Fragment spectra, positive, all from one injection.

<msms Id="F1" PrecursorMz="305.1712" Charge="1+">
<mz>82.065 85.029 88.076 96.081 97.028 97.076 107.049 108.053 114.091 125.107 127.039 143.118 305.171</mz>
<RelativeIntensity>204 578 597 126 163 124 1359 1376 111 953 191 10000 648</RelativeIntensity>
<label>"" "C4H5O2+" "C4H10NO+" "" "" "" "C7H7O+" "" "" "C7H13N2+" "" "C7H15N2O+" "C13H25N2O6+ precursor"</label>
</msms>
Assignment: Tentative composition C13H25N2O6+. tR 0.5 min.

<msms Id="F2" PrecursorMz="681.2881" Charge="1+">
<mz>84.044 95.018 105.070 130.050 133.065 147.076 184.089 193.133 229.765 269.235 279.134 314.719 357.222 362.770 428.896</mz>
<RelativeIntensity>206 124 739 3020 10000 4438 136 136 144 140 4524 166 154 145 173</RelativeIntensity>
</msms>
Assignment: By mass alone: 147.076 C5H11N2O3+, 130.050 C5H8NO3+, 105.070 C8H9+. Ranked ion formulas (unconfirmed): C32H45N2O14+ 0.22. tR 1.5 min.

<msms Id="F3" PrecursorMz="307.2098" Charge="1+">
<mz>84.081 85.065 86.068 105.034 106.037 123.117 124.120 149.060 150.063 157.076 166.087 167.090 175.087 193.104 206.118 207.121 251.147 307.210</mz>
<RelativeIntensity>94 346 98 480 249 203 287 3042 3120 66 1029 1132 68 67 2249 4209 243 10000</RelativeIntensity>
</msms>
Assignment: Tentative composition C18H28NO3+. The selected precursor is its M+1 isotope peak. tR 2.5 min.

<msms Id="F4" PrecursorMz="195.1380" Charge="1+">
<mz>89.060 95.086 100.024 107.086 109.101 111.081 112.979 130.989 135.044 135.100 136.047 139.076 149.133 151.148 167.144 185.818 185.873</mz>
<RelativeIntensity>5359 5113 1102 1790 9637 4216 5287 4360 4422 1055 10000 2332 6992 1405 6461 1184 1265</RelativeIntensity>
<label>"" "C7H11+" "" "C8H11+ loss of C4H8O2" "C8H13+ loss of C4H6O2" "C7H11O+ loss of C5H8O" "" "" "" "" "" "C8H11O2+ loss of C4H8" "C11H17+ loss of CH2O2" "C11H19+ loss of CO2" "C11H19O+ loss of CO" "" ""</label>
</msms>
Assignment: The ion is C12H19O2+. tR 4.2 min.

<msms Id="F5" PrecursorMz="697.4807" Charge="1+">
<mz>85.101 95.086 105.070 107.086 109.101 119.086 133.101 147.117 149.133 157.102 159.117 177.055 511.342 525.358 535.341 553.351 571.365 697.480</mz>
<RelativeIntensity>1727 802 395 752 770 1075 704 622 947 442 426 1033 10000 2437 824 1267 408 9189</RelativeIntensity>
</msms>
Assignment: By mass alone: 149.133 C11H17+, 147.117 C11H15+, 133.101 C10H13+, 119.086 C9H11+, 109.101 C8H13+, 107.086 C8H11+, 95.086 C7H11+, 85.101 C6H13+. tR 4.2 min.

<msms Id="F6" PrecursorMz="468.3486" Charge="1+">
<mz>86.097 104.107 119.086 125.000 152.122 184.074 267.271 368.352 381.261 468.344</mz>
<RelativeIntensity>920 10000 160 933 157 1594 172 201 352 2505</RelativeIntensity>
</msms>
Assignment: By mass alone: 104.107 C5H14NO+, 86.097 C5H12N+. Possible markers: 104.107 (choline). tR 5.0 min.

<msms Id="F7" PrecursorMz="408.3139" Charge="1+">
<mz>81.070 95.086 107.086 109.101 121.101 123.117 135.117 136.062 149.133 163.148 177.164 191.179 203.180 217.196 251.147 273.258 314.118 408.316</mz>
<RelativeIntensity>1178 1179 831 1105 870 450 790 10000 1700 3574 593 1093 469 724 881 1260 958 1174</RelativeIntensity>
<label>"C6H9+" "C7H11+" "C8H11+" "C8H13+" "C9H13+" "C9H15+" "C10H15+" "C5H6N5+" "C11H17+" "C12H19+" "C13H21+" "C14H23+" "C15H23+" "C16H25+" "" "C20H33+" "" "C25H38N5+ precursor"</label>
</msms>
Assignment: Likely formula C25H37N5 ([M+H]+, ion C25H38N5+). tR 5.1 min.
Chance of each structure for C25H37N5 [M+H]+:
  C=C1CCC2C(C)(C)CCCC2(C)C1CCC(C)=CCn1cnc2ncnc(N)c21 (in silico), p=7%
  CC(C)=CCCC(C)=CCCC(C)=CCCC(C)=CCn1cnc2ncnc(N)c21, p=5%
  CC(=CCn1cnc2ncnc(N)c21)CCC1(C)C(C)CCC2(C)C(C)=CCCC21 (in silico), p=4%
  CC(=CCn1cnc2ncnc(N)c21)CCC1(C)C2=CCCC(C)(C)C2CCC1C (in silico), p=3%
  other, p=81%

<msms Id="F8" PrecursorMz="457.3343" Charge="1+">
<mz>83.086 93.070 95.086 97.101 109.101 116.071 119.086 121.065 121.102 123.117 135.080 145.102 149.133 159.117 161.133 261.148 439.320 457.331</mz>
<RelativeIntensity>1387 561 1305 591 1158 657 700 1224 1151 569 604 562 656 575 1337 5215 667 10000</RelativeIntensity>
<label>"C6H11+" "C7H9+" "C7H11+" "C7H13+" "C8H13+" "" "C9H11+" "C8H9O+" "C9H13+" "C9H15+" "C9H11O+" "C11H13+" "C11H17+" "C12H15+" "C12H17+" "C16H21O3+" "C29H43O3+ loss of H2O" "C29H45O4+ precursor"</label>
</msms>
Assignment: Tentative composition C29H45O4+. A better scan would help confirm this. tR 5.2 min.

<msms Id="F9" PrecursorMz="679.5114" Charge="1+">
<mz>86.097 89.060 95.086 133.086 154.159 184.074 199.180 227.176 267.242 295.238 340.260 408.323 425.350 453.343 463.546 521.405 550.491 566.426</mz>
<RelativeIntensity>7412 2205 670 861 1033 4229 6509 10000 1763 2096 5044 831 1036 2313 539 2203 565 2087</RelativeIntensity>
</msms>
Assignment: The ion at 340.260 would be the monomer if this is a proton-bound dimer. By mass alone: 154.159 C10H20N+, 95.086 C7H11+, 89.060 C4H9O2+, 86.097 C5H12N+. Possible markers: 89.060 (polyethylene glycol unit). Ranked ion formulas (unconfirmed): C35H71N2O10+ 0.28. tR 5.4 min.

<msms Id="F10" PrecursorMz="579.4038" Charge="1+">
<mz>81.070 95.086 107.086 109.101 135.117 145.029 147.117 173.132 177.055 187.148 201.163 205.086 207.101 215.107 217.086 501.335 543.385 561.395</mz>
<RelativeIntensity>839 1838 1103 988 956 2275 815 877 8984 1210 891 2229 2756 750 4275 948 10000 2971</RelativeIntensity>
<label>"C6H9+" "C7H11+" "C8H11+" "C8H13+" "C10H15+" "C9H5O2+" "C11H15+" "C13H17+" "C10H9O3+" "C14H19+" "C15H21+" "C12H13O3+" "C12H15O3+" "C14H15O2+" "C13H13O3+" "C34H45O3+ loss of C3H10O2" "C37H51O3+ loss of 2 H2O" "C37H53O4+ loss of H2O"</label>
</msms>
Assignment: Tentative composition C37H55O5+. tR 5.7 min.
Chance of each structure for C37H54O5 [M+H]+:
  Guanahanolide A, C=C(C)C1CC(O)C2(C)CCCC3C2C1CC(C)C3(C)CCC(C)=CC(O)C1CCC(=O)c2c(OC)cc(OC)cc21, p=10%
  other, p=90%

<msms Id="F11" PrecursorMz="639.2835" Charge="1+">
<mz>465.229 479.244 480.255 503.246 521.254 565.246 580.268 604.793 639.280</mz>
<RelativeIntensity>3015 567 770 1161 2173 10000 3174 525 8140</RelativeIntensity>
<label>"" "" "C32H34NO3+" "" "" "C33H33N4O5+ loss of C3H6O2" "" "" "C36H39N4O7+ precursor"</label>
</msms>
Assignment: Tentative composition C36H39N4O7+. tR 5.8 min.

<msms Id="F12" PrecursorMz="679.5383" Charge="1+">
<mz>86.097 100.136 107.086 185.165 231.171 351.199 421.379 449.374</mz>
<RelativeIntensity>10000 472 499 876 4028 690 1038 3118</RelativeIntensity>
<label>"C5H12N+" "" "C8H11+" "C10H21N2O+" "C11H23N2O3+" "" "C26H49N2O2+" "C27H49N2O3+"</label>
</msms>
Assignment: Tentative composition C38H71N4O6+. tR 6.0 min.

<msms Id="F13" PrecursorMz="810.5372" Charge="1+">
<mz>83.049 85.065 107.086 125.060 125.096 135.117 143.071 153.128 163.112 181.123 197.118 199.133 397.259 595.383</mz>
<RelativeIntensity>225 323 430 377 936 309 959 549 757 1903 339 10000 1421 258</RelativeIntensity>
<label>"" "" "C8H11+" "" "C8H13O+" "" "C7H11O3+" "C10H17O+" "C11H15O+" "C11H17O2+" "" "C11H19O3+" "C22H37O6+" ""</label>
</msms>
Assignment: Tentatively CCC1CC2CCC(O2)C(C)C(=O)OC(C(C)C)CC2CCC(O2)C(C)C(=O)OC(CC)CC2CCC(O2)C(C)C(=O)OC(C)CC2CCC(O2)C(C)C(=O)O1 or a related isomer (C44H72O12, [M+NH4]+). tR 6.0 min.
Chance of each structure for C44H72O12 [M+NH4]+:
  Tetranactin, CCC1CC2CCC(O2)C(C)C(=O)OC(CC)CC2CCC(O2)C(C)C(=O)OC(CC)CC2CCC(O2)C(C)C(=O)OC(CC)CC2CCC(O2)C(C)C(=O)O1, p=30%
  CCC1CC2CCC(O2)C(C)C(=O)OC(C(C)C)CC2CCC(O2)C(C)C(=O)OC(CC)CC2CCC(O2)C(C)C(=O)OC(C)CC2CCC(O2)C(C)C(=O)O1, p=15%
  CCC1CC2CCC(O2)C(C)C(=O)OC(C)CC2CCC(O2)C(C)C(=O)OC(C(C)C)CC2CCC(O2)C(C)C(=O)OC(CC)CC2CCC(O2)C(C)C(=O)O1, p=10%
  other, p=45%

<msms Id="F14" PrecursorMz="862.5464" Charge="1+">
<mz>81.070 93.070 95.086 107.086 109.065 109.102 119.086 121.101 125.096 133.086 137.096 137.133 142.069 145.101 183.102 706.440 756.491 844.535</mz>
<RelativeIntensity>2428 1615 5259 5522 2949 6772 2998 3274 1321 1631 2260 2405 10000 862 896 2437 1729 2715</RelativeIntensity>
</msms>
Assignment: Precursor loses H2O to 844.535. By mass alone: 145.101 C11H13+, 137.133 C10H17+, 137.096 C9H13O+, 133.086 C6H13O3+, 121.101 C9H13+, 119.086 C9H11+, 109.102 C8H13+, 109.065 C7H9O+, 107.086 C8H11+, 95.086 C7H11+, 93.070 C7H9+, 81.070 C6H9+. Possible markers: 133.086 (polyethylene glycol unit). tR 6.1 min.

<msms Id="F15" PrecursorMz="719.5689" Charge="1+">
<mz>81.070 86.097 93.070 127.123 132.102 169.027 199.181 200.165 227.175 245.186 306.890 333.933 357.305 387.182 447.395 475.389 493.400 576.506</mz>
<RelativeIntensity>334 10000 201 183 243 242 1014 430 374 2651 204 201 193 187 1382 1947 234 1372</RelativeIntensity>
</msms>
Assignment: By mass alone: 86.097 C5H12N+. Possible markers: 86.097 (leucine or isoleucine immonium). Ranked ion formulas (unconfirmed): C39H80N2O7P+ 0.20. tR 6.1 min.

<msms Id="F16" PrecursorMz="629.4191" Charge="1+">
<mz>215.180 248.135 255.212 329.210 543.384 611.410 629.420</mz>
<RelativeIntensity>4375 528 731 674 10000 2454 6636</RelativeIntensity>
<label>"C16H23+" "" "C19H27+" "C21H29O3+" "C37H51O3+ loss of C4H6O2" "C41H55O4+ loss of H2O" "C41H57O5+ precursor"</label>
</msms>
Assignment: Tentative composition C41H57O5+. A better scan would help confirm this. tR 6.7 min.
Chance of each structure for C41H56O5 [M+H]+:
  CC1(C)CCCC2(C)C3CC(=O)C45CC(CC6CC7=C(C8CC9C(C)(C=O)CCCC9(C)CC8CC7=O)C4O6)OC=C5C3CCC12 (in silico), p=8%
  CC1(C)CCCC2(C)CC3CC(=O)C4=C(C3CC12)C1OC(C4)CC2CC13C(=O)CC1C(CCC4C(C)(C)CCC(=O)C14C)C3=CO2 (in silico), p=3%
  other, p=89%

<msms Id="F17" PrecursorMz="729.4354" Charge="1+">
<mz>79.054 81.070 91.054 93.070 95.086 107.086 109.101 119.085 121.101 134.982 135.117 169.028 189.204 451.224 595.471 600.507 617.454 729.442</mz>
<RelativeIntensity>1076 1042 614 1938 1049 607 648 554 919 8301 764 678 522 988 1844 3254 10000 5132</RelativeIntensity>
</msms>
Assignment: By mass alone: 135.117 C10H15+, 121.101 C9H13+, 119.085 C9H11+, 109.101 C8H13+, 107.086 C8H11+, 95.086 C7H11+, 93.070 C7H9+, 91.054 C7H7+, 81.070 C6H9+, 79.054 C6H7+. tR 7.3 min.

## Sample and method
Sample origin: Cucumis melo
Mass spectrometer: Q Exactive
Study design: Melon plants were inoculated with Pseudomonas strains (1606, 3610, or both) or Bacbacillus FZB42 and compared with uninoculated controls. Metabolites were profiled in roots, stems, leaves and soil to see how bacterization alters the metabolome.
Treatment: Pseudomonas 1606
Material: root
Data set: bacterized plants
Tags: Bacterized plants
